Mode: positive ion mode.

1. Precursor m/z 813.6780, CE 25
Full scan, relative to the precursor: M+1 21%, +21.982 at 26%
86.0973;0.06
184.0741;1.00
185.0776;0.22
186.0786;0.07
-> Tentatively the lipid SM 42:3;O2 (C47H91N2O6P, [M+H]+). What was isolated is the M+2 isotope of that ion. RT 684 s.

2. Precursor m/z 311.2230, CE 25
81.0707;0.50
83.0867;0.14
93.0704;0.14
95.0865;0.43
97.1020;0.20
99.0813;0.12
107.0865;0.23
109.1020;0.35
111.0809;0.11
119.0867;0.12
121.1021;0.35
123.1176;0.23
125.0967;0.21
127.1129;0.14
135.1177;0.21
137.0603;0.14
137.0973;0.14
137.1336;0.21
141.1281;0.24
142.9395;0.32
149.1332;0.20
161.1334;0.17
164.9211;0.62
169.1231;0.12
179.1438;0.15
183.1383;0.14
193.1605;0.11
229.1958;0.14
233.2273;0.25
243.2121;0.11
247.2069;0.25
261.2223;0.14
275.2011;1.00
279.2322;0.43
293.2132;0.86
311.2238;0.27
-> Ion formula C18H31O4+; adduct and structure open. The spectrum may be mixed. RT 689 s.
Peak assignments: 81.0707 C6H9+; 83.0867 C6H11+; 93.0704 C7H9+; 95.0865 C7H11+; 97.1020 C7H13+; 99.0813 C6H11O+; 107.0865 C8H11+; 109.1020 C8H13+; 111.0809 C7H11O+; 119.0867 C9H11+; 121.1021 C9H13+; 123.1176 C9H15+; 125.0967 C8H13O+; 127.1129 C8H15O+; 135.1177 C10H15+; 137.0603 C8H9O2+; 137.0973 C9H13O+; 137.1336 C10H17+; 141.1281 C9H17O+; 149.1332 C11H17+; 161.1334 C12H17+; 169.1231 C10H17O2+; 179.1438 C12H19O+; 193.1605 C13H21O+; 247.2069 C17H27O+ (loss of CH2O2 + H2O); 293.2132 C18H29O3+ (loss of H2O); 311.2238 C18H31O4+ precursor

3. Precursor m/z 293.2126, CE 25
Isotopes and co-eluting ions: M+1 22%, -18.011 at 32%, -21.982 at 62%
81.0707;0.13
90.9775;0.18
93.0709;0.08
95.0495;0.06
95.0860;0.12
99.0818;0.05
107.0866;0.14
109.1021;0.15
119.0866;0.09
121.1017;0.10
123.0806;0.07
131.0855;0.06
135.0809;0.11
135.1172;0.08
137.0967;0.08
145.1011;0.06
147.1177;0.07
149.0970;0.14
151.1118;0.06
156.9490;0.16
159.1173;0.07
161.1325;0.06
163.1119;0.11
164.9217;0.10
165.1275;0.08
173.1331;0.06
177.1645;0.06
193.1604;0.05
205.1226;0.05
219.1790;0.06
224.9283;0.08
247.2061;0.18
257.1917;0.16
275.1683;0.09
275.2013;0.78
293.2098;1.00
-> Neutral losses: 2 H2O to 257.1917. By mass alone: 149.0970 C10H13O+, 147.1177 C11H15+, 121.1017 C9H13+, 119.0866 C9H11+, 109.1021 C8H13+, 107.0866 C8H11+, 99.0818 C6H11O+, 95.0860 C7H11+, 93.0709 C7H9+, 81.0707 C6H9+. Formula: undetermined. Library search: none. RT 690 s.

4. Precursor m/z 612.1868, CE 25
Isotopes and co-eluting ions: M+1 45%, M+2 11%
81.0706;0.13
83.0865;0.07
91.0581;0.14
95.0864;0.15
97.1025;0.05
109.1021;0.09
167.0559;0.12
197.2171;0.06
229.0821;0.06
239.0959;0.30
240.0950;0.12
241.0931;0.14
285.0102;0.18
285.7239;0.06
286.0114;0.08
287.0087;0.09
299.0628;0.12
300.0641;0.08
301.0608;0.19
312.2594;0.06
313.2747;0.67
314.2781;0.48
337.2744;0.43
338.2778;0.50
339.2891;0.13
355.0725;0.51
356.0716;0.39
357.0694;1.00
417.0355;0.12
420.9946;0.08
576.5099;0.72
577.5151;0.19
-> By mass alone: 109.1021 C8H13+, 97.1025 C7H13+, 95.0864 C7H11+, 83.0865 C6H11+, 81.0706 C6H9+. Formula: undetermined. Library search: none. RT 690 s.

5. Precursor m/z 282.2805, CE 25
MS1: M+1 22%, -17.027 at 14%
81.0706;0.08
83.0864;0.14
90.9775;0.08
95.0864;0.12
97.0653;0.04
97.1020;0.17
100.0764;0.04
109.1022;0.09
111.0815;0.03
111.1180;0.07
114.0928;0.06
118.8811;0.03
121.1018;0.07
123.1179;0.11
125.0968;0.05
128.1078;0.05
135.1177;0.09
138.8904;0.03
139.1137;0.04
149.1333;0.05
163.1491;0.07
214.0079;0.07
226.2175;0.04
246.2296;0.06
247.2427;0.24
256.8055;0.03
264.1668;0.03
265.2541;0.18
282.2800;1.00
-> Ion formula C18H36NO+; adduct and structure open. Class: Fatty Acyls. RT 691 s.
Peak assignments: 81.0706 C6H9+; 83.0864 C6H11+; 95.0864 C7H11+; 97.0653 C6H9O+; 97.1020 C7H13+; 100.0764 C5H10NO+; 109.1022 C8H13+; 111.0815 C7H11O+; 111.1180 C8H15+; 114.0928 C6H12NO+; 121.1018 C9H13+; 123.1179 C9H15+; 125.0968 C8H13O+; 128.1078 C7H14NO+; 135.1177 C10H15+; 139.1137 C9H15O+; 149.1333 C11H17+; 226.2175 C14H28NO+ (loss of C4H8); 265.2541 C18H33O+ (loss of NH3); 282.2800 C18H36NO+ precursor

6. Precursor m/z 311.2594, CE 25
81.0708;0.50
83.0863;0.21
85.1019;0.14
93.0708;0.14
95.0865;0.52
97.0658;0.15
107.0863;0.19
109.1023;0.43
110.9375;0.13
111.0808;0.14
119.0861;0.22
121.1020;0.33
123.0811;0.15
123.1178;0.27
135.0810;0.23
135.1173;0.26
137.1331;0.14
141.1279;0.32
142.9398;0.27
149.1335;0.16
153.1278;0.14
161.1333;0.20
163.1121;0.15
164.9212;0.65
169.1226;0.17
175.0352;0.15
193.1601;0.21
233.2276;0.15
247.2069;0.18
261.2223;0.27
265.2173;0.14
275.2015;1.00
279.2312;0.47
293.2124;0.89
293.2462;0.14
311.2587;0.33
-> Ion formula C19H35O3+; adduct and structure open. A better scan would help confirm this. The spectrum may be mixed. RT 692 s.
Peak assignments: 81.0708 C6H9+; 83.0863 C6H11+; 85.1019 C6H13+; 93.0708 C7H9+; 95.0865 C7H11+; 97.0658 C6H9O+; 107.0863 C8H11+; 109.1023 C8H13+; 111.0808 C7H11O+; 119.0861 C9H11+; 121.1020 C9H13+; 123.0811 C8H11O+; 123.1178 C9H15+; 135.0810 C9H11O+; 135.1173 C10H15+; 137.1331 C10H17+; 141.1279 C9H17O+; 149.1335 C11H17+; 153.1278 C10H17O+; 161.1333 C12H17+; 163.1121 C11H15O+; 193.1601 C13H21O+; 233.2276 C17H29+ (loss of C2H6O3); 247.2069 C17H27O+ (loss of C2H8O2); 311.2587 C19H35O3+ precursor

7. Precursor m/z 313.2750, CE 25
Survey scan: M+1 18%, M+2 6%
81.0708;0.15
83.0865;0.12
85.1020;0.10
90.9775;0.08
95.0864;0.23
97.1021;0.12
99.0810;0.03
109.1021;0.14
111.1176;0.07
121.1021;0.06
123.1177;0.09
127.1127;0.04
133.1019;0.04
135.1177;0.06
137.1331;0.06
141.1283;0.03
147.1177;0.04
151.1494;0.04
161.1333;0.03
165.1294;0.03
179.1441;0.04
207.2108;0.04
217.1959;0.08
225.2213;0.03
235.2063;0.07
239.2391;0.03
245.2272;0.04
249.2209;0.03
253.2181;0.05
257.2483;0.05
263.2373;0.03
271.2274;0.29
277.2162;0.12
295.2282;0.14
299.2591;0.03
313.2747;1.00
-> Ion formula C19H37O3+; adduct and structure open. May be an in-source fragment. RT 692 s.
Peak assignments: 81.0708 C6H9+; 83.0865 C6H11+; 85.1020 C6H13+; 95.0864 C7H11+; 97.1021 C7H13+; 99.0810 C6H11O+; 109.1021 C8H13+; 111.1176 C8H15+; 121.1021 C9H13+; 123.1177 C9H15+; 127.1127 C8H15O+; 133.1019 C10H13+; 135.1177 C10H15+; 137.1331 C10H17+; 141.1283 C9H17O+; 147.1177 C11H15+; 151.1494 C11H19+; 161.1333 C12H17+; 165.1294 C11H17O+; 217.1959 C16H25+ (loss of C3H12O3); 239.2391 C16H31O+ (loss of C3H6O2); 253.2181 C16H29O2+ (loss of C3H8O); 313.2747 C19H37O3+ precursor

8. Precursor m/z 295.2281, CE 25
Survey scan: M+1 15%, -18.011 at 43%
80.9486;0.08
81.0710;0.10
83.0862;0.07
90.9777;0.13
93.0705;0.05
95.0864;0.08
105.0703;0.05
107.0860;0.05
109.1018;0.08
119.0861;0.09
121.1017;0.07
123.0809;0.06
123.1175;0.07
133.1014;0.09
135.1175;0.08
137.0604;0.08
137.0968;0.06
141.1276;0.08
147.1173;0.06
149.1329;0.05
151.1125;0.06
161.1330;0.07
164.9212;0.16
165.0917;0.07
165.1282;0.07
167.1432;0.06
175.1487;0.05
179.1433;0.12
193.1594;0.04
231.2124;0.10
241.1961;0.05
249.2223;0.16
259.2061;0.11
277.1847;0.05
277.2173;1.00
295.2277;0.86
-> Ion formula C18H31O3+; adduct and structure open. RT 692 s.

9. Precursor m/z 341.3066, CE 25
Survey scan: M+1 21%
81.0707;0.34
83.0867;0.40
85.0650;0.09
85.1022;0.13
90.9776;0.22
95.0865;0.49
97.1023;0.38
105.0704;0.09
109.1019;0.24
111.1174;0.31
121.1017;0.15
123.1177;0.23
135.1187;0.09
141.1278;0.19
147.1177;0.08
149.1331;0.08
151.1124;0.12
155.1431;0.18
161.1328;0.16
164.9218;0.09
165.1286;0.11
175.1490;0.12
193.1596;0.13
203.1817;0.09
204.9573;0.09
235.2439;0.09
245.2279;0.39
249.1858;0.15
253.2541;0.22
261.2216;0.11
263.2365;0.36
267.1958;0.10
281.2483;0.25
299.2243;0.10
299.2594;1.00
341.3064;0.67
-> Ion C21H41O3+, likely [M+H]+ of C21H40O3; structure open. RT 693 s.
Peak assignments: 81.0707 C6H9+; 83.0867 C6H11+; 85.0650 C5H9O+; 85.1022 C6H13+; 95.0865 C7H11+; 97.1023 C7H13+; 105.0704 C8H9+; 109.1019 C8H13+; 111.1174 C8H15+; 121.1017 C9H13+; 123.1177 C9H15+; 135.1187 C10H15+; 141.1278 C9H17O+; 147.1177 C11H15+; 149.1331 C11H17+; 151.1124 C10H15O+; 161.1328 C12H17+; 165.1286 C11H17O+; 175.1490 C13H19+; 235.2439 C17H31+; 245.2279 C18H29+ (loss of C3H12O3); 253.2541 C17H33O+ (loss of C4H8O2); 341.3064 C21H41O3+ precursor

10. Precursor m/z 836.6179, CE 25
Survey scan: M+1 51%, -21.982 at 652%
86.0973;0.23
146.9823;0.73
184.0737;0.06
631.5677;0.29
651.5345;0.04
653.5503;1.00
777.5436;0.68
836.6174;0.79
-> Ion formula C46H88NNaO8P+; adduct and structure open. Another ion of the same compound would help confirm this. RT 693 s.

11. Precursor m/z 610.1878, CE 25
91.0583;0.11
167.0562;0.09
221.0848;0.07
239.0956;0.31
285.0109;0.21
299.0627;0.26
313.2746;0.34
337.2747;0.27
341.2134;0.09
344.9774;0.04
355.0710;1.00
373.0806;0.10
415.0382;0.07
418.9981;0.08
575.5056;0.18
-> Likely siloxane background ion. The spectrum may be mixed. RT 694 s.

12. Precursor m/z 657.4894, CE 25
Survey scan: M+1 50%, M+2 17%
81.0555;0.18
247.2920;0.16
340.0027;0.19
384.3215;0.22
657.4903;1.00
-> Ion formula C39H70KO5+; adduct and structure open. Another ion of the same compound would help confirm this. RT 694 s.

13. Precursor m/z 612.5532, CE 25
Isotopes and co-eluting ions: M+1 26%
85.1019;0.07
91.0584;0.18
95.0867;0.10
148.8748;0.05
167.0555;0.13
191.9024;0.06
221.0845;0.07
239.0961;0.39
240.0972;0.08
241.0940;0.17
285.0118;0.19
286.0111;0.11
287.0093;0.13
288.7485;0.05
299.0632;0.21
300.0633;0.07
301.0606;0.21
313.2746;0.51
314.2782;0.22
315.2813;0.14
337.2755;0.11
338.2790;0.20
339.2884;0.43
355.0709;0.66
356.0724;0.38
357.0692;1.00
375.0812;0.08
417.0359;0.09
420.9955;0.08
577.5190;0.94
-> Neutral losses: H2O + NH3 to 577.5190. By mass alone: 95.0867 C7H11+, 85.1019 C6H13+. Formula: undetermined. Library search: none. RT 694 s.

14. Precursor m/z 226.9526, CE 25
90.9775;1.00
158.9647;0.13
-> Reads as salt cluster ion (C3HO4F3Na3+). RT 695 s.

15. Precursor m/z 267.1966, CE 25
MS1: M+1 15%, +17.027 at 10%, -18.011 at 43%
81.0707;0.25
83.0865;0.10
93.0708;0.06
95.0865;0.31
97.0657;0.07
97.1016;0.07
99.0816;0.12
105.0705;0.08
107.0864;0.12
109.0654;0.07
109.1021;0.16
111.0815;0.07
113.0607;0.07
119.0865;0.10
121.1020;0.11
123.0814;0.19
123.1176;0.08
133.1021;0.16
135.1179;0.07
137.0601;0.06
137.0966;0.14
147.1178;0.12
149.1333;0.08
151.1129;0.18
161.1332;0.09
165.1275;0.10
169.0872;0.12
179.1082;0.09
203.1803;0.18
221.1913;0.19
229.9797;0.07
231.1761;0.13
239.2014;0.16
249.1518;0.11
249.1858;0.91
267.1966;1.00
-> Ion formula C16H27O3+; adduct and structure open. RT 695 s.
Peak assignments: 81.0707 C6H9+; 83.0865 C6H11+; 93.0708 C7H9+; 95.0865 C7H11+; 97.0657 C6H9O+; 97.1016 C7H13+; 99.0816 C6H11O+; 105.0705 C8H9+; 107.0864 C8H11+; 109.0654 C7H9O+; 109.1021 C8H13+; 111.0815 C7H11O+; 113.0607 C6H9O2+; 119.0865 C9H11+; 121.1020 C9H13+; 123.0814 C8H11O+; 123.1176 C9H15+; 133.1021 C10H13+; 135.1179 C10H15+; 137.0601 C8H9O2+; 137.0966 C9H13O+; 147.1178 C11H15+; 149.1333 C11H17+; 151.1129 C10H15O+; 161.1332 C12H17+; 169.0872 C9H13O3+ (loss of C7H14); 179.1082 C11H15O2+ (loss of C5H12O); 203.1803 C15H23+ (loss of CH2O2 + H2O); 221.1913 C15H25O+ (loss of CH2O2); 231.1761 C16H23O+ (loss of 2 H2O); 267.1966 C16H27O3+ precursor

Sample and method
Source: Mus musculus
MS platform: Thermo Q Exactive Plus Orbitrap
Run details: genotype: wild type; method: positive mode, reversed phase C18; treatment: normal diet; time: 16 weeks; material: liver; chromatography: Reversed phase; ACQUITY UPLC CSH C18 (100 x 2.1mm,1.7um)
Dataset: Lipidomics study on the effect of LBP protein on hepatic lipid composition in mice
